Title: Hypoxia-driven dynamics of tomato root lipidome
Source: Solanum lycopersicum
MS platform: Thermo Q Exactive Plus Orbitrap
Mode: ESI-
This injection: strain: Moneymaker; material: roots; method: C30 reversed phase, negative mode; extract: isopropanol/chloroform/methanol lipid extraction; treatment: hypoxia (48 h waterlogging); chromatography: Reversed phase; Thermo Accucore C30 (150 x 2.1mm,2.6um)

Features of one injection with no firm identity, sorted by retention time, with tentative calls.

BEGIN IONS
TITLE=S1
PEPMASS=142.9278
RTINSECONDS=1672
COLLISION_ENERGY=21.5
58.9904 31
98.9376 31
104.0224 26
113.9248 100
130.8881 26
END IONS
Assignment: Likely inorganic or metal-containing ion. Estimated probability 0.65.

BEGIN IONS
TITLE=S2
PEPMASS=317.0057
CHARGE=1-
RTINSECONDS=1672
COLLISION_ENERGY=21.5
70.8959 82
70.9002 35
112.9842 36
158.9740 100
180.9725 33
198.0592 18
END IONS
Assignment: Likely inorganic or metal-containing ion. Estimated probability 0.80.

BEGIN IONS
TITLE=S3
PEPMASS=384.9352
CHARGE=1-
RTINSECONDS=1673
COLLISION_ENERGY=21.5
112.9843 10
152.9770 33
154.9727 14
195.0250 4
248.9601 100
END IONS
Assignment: Likely inorganic or metal-containing ion. Estimated probability 0.80.

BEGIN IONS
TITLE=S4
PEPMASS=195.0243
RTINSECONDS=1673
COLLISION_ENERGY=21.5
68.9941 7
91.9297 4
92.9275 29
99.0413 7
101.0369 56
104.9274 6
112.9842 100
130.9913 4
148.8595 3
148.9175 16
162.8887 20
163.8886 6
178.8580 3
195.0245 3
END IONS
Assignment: Likely inorganic or metal-containing ion. Estimated probability 0.80. The spectrum may be mixed.

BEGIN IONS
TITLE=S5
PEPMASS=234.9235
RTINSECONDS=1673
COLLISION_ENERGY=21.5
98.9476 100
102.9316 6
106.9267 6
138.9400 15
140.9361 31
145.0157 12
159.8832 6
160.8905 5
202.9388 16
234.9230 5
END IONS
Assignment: Likely inorganic or metal-containing ion. Estimated probability 0.80.

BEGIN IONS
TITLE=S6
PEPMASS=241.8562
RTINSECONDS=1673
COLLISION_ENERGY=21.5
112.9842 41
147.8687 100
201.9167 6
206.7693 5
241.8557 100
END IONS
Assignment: Likely inorganic or metal-containing ion. Estimated probability 0.65.

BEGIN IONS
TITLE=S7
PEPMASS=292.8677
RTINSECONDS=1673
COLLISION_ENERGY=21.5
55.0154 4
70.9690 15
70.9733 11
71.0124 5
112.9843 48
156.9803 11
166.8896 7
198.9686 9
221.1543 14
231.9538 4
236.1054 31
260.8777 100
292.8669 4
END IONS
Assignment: Likely inorganic or metal-containing ion. Estimated probability 0.80. The spectrum may be mixed.

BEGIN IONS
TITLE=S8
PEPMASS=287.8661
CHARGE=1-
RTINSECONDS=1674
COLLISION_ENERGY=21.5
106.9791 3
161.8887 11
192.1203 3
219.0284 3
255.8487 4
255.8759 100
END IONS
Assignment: Likely inorganic or metal-containing ion. This scan alone may not settle the call. Estimated probability 0.78.

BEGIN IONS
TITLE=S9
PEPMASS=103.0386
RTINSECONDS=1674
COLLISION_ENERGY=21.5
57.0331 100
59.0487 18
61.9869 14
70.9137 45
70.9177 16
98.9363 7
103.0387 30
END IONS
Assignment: Mass differences fit CO2 to 59.0487, CH2O2 to 57.0331.

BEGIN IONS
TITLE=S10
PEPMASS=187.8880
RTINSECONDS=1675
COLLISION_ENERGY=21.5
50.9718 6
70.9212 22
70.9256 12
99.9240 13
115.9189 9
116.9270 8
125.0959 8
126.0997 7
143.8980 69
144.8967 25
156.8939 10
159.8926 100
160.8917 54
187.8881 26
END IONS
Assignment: Likely inorganic or metal-containing ion. Estimated probability 0.80.

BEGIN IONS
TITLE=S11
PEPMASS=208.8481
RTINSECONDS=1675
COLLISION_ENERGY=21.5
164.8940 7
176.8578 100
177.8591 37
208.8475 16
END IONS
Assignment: Likely inorganic or metal-containing ion. Estimated probability 0.80.

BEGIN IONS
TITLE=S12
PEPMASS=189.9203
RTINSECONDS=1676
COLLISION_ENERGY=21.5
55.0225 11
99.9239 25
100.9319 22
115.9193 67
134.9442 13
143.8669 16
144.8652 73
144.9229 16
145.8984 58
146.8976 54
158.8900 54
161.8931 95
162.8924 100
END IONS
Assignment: Likely inorganic or metal-containing ion. Estimated probability 0.80.

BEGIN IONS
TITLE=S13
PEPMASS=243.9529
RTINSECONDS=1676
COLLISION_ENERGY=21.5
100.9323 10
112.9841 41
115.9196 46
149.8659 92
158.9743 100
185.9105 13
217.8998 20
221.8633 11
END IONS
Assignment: Likely inorganic or metal-containing ion. Estimated probability 0.80.

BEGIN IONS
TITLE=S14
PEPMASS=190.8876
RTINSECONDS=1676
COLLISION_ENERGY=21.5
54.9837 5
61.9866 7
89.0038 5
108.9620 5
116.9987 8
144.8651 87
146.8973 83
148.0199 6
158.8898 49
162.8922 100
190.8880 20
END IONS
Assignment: Likely inorganic or metal-containing ion. Estimated probability 0.80. The spectrum may be mixed.

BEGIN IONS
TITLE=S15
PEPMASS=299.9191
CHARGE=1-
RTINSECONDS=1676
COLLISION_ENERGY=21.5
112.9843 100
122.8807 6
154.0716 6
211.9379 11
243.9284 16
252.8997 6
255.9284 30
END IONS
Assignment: Likely inorganic or metal-containing ion. Estimated probability 0.80.

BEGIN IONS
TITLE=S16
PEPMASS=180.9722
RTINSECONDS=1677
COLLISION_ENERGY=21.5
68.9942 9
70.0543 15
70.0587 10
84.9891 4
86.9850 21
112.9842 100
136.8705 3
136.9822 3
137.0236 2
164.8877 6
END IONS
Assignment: Likely inorganic or metal-containing ion. Estimated probability 0.80.

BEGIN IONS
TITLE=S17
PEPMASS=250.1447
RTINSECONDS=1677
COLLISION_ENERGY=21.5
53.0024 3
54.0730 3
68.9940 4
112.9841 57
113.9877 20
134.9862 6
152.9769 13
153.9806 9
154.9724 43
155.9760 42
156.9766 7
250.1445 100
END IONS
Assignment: Likely inorganic or metal-containing ion. Estimated probability 0.80. The spectrum may be mixed.

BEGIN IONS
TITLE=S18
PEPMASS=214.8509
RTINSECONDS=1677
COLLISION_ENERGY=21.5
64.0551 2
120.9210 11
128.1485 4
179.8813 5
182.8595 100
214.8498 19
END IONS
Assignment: Likely inorganic or metal-containing ion. This scan alone may not settle the call. Estimated probability 0.78. The spectrum may be mixed.

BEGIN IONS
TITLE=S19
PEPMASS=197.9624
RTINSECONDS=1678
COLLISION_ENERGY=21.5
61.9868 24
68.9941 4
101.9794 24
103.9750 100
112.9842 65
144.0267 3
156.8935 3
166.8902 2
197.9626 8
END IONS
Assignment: Likely inorganic or metal-containing ion. Estimated probability 0.80.

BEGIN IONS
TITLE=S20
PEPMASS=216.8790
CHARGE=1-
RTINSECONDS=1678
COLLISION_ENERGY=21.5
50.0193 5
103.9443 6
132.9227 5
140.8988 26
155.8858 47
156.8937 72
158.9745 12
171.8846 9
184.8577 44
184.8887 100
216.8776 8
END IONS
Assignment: Likely inorganic or metal-containing ion. Estimated probability 0.80.

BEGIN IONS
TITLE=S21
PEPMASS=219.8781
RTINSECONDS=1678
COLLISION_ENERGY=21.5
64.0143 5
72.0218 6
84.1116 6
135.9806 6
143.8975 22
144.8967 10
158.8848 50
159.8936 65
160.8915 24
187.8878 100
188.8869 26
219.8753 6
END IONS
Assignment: Likely inorganic or metal-containing ion. Estimated probability 0.80.

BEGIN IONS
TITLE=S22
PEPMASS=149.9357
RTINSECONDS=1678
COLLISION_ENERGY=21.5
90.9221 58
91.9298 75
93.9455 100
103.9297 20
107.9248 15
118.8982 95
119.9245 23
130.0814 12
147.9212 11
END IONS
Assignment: Likely inorganic or metal-containing ion. Estimated probability 0.80.

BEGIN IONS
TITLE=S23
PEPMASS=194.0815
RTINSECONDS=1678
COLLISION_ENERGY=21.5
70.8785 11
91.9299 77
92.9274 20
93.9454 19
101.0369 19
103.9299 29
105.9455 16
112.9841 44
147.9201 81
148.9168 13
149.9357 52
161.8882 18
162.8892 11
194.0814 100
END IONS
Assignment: Likely inorganic or metal-containing ion. Estimated probability 0.80. The spectrum may be mixed.

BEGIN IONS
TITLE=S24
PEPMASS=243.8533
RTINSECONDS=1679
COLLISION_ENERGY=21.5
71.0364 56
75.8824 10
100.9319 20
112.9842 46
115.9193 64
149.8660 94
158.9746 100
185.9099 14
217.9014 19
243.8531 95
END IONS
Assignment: Likely inorganic or metal-containing ion. Estimated probability 0.80.

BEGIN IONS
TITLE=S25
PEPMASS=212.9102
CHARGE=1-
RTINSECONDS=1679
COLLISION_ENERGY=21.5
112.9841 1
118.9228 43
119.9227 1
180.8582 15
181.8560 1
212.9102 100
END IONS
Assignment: Likely inorganic or metal-containing ion. Estimated probability 0.80.

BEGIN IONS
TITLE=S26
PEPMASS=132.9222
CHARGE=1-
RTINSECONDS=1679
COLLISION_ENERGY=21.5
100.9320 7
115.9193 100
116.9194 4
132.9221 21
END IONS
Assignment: Likely inorganic or metal-containing ion. This scan alone may not settle the call. Estimated probability 0.78.

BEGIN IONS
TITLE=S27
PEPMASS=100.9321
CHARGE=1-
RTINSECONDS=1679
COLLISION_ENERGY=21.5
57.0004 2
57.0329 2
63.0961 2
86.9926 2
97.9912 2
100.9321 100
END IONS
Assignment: Likely inorganic or metal-containing ion. This scan alone may not settle the call. Estimated probability 0.78.

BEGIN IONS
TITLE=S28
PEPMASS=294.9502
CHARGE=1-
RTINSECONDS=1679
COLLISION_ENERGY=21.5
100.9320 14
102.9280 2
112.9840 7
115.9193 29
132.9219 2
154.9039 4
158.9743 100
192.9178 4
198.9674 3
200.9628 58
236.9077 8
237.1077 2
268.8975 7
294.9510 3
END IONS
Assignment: Likely inorganic or metal-containing ion. Estimated probability 0.80.

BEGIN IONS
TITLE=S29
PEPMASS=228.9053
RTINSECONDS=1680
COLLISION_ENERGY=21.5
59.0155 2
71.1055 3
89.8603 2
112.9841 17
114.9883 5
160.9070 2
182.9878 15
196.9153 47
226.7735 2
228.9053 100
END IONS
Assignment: Likely inorganic or metal-containing ion. Estimated probability 0.80.
